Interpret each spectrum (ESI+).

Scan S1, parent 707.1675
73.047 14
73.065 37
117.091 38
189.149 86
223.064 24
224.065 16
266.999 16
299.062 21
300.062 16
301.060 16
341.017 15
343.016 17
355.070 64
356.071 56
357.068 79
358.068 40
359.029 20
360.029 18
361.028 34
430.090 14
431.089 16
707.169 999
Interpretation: Small ions: 117.091 C6H13O2+, 73.065 C4H9O+. No formula scored well. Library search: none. Retention time: 34.9 min.

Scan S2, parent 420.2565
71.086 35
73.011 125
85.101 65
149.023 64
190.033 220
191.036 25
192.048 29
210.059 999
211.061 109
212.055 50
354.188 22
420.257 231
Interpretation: Tentative composition C24H38NO3S+. Retention time: 35.0 min.
Peak assignments: 73.011 C3H5S+; 85.101 C6H13+; 149.023 C8H5O3+; 210.059 C10H12NO2S+; 420.257 C24H38NO3S+ precursor

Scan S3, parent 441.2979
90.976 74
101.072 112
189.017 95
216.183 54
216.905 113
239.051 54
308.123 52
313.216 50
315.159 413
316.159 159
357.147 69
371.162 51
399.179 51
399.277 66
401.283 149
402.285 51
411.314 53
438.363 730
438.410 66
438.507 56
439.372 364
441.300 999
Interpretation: The ion is C26H42NaO4+. Retention time: 35.0 min.

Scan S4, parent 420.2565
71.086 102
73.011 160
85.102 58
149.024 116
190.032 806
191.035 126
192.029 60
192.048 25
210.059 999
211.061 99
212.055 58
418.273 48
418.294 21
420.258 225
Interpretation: Tentative composition C24H38NO3S+. Retention time: 35.0 min.
Peak assignments: 71.086 C5H11+; 73.011 C3H5S+; 85.102 C6H13+; 149.024 C8H5O3+; 210.059 C10H12NO2S+; 420.258 C24H38NO3S+ precursor

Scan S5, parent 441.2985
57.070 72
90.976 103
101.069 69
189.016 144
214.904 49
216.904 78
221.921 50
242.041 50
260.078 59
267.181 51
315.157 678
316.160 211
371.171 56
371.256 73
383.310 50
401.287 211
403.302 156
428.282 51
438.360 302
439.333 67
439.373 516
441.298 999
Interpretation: Tentative composition C26H42NaO4+. This scan alone may not settle the call. Retention time: 35.0 min.

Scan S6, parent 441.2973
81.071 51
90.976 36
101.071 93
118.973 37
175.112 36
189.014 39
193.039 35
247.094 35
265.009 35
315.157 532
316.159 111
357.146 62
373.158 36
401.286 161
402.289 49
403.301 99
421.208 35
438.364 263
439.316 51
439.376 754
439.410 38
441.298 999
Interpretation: Tentative composition C26H42NaO4+. Retention time: 35.1 min.

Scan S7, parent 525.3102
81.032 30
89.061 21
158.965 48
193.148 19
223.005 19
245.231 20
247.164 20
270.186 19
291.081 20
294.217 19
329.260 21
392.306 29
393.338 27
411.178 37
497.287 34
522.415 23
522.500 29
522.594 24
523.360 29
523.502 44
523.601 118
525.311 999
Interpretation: No formula scored well. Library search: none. Retention time: 35.1 min.

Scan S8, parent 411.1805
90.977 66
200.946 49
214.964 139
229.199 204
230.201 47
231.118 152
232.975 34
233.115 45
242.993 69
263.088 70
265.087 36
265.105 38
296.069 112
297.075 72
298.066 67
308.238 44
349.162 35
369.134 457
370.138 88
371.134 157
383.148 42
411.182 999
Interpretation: Neutral losses: C3H6 to 369.134, C6H12O6 to 231.118. No formula scored well. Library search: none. Retention time: 35.1 min.

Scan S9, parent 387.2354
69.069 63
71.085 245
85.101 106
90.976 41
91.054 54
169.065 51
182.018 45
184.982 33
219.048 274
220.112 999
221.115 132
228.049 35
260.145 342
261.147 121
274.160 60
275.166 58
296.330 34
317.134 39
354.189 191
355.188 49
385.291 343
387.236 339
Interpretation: Small ions: 91.054 C7H7+, 85.101 C6H13+, 71.085 C5H11+, 69.069 C5H9+. No formula scored well. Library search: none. Retention time: 35.2 min.

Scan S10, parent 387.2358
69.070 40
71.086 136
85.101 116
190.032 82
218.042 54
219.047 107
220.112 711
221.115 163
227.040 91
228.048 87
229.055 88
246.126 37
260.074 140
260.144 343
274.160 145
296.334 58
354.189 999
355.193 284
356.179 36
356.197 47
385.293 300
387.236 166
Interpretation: Small ions: 85.101 C6H13+, 71.086 C5H11+. No formula scored well. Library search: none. Retention time: 35.2 min.

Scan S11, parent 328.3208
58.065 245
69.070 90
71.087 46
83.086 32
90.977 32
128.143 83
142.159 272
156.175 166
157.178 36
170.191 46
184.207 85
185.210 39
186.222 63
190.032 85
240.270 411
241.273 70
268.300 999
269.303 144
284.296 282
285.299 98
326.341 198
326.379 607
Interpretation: Ion C20H42NO2+, likely [M+H]+ of C20H41NO2; structure open. Retention time: 35.2 min.
Peak assignments: 58.065 C3H8N+; 69.070 C5H9+; 71.087 C5H11+; 128.143 C8H18N+; 142.159 C9H20N+; 156.175 C10H22N+; 170.191 C11H24N+; 184.207 C12H26N+; 186.222 C12H28N+; 240.270 C16H34N+ (C4H8O2 lost); 268.300 C18H38N+ (C2H4O2 lost); 284.296 C18H38NO+ (C2H4O lost)

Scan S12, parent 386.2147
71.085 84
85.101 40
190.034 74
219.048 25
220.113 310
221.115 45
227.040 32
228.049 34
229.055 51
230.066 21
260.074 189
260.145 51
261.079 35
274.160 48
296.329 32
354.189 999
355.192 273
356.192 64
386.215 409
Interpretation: Neutral losses: CH4O to 354.189. Small ions: 71.085 C5H11+. Formula candidates: C23H32NO2S+, score 0.15. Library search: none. Retention time: 35.2 min.

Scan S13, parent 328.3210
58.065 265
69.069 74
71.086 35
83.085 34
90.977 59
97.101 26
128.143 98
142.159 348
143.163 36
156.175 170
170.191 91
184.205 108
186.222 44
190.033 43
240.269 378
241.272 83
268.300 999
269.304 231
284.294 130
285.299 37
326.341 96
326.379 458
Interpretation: Ion C20H42NO2+, likely [M+H]+ of C20H41NO2; structure open. Retention time: 35.2 min.
Peak assignments: 58.065 C3H8N+; 69.069 C5H9+; 128.143 C8H18N+; 142.159 C9H20N+; 156.175 C10H22N+; 170.191 C11H24N+; 184.205 C12H26N+; 186.222 C12H28N+; 240.269 C16H34N+ (C4H8O2 lost); 268.300 C18H38N+ (C2H4O2 lost); 284.294 C18H38NO+ (C2H4O lost)

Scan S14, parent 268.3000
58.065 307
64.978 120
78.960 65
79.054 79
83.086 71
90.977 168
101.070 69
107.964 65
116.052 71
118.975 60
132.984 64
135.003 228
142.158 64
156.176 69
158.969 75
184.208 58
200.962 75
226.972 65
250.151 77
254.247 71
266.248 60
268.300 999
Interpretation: Tentative composition C18H38N+. Retention time: 35.3 min.

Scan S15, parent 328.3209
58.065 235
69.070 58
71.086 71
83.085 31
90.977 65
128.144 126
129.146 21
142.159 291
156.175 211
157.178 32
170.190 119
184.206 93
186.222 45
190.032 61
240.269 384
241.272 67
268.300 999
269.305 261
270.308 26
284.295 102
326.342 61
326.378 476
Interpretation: Ion C20H42NO2+, likely [M+H]+ of C20H41NO2; structure open. Retention time: 35.3 min.
Peak assignments: 58.065 C3H8N+; 69.070 C5H9+; 71.086 C5H11+; 128.144 C8H18N+; 142.159 C9H20N+; 156.175 C10H22N+; 170.190 C11H24N+; 184.206 C12H26N+; 186.222 C12H28N+; 240.269 C16H34N+ (C4H8O2 lost); 268.300 C18H38N+ (C2H4O2 lost); 284.295 C18H38NO+ (C2H4O lost)

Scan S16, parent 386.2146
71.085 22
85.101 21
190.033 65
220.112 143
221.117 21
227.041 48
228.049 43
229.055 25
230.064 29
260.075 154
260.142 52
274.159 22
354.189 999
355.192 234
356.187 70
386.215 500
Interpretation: Neutral losses: CH4O to 354.189. Formula candidates: C23H32NO2S+, score 0.16. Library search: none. Retention time: 35.3 min.

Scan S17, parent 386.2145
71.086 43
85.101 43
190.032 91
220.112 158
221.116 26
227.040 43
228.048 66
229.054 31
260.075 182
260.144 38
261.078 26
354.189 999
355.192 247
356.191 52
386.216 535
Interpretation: Neutral losses: CH4O to 354.189. Formula candidates: C23H32NO2S+, score 0.25. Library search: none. Retention time: 35.3 min.

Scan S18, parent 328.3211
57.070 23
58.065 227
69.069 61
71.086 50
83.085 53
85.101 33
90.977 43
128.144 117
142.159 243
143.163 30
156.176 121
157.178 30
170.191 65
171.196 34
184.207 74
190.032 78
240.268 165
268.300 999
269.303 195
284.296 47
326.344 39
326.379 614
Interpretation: Ion C20H42NO2+, likely [M+H]+ of C20H41NO2; structure open. Retention time: 35.3 min.
Peak assignments: 58.065 C3H8N+; 69.069 C5H9+; 71.086 C5H11+; 83.085 C6H11+; 128.144 C8H18N+; 142.159 C9H20N+; 156.176 C10H22N+; 170.191 C11H24N+; 240.268 C16H34N+ (C4H8O2 lost); 268.300 C18H38N+ (C2H4O2 lost); 284.296 C18H38NO+ (C2H4O lost)

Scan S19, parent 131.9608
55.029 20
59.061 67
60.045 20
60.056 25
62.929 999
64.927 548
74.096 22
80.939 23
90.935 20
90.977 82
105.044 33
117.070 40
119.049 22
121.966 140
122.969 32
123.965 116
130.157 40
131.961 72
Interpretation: Reads as inorganic or metal-containing ion. Retention time: 35.4 min.

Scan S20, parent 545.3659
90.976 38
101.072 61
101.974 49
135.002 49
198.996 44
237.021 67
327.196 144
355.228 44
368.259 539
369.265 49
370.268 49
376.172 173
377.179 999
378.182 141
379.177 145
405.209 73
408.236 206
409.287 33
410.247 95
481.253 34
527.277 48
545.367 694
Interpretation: Tentative composition C28H58NaO4S2+. Retention time: 35.4 min.
Peak assignments: 327.196 C16H32NaO3S+; 355.228 C18H36NaO3S+; 377.179 C16H34NaO4S2+; 545.367 C28H58NaO4S2+ precursor

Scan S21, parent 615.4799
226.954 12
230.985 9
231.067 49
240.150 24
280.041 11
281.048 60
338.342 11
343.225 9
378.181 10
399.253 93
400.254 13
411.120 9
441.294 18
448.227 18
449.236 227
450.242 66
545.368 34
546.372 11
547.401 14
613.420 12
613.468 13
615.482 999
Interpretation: The ion is C33H68NaO8+. This ion alone may not settle the call. Retention time: 35.5 min.

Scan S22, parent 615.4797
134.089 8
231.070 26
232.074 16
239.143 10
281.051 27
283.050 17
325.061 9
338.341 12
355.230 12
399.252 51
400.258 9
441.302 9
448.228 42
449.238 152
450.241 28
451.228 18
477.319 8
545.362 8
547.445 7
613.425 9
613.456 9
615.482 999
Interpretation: Tentative composition C33H68NaO8+. This ion alone may not settle the call. Retention time: 35.5 min.

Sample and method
Organism: Pseudomonas aeruginosa
Mass spectrometer: maXis
Preparation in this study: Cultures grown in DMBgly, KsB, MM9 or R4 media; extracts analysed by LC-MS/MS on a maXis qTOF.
This injection: strain: TUEPA; medium: DMBgly
Title: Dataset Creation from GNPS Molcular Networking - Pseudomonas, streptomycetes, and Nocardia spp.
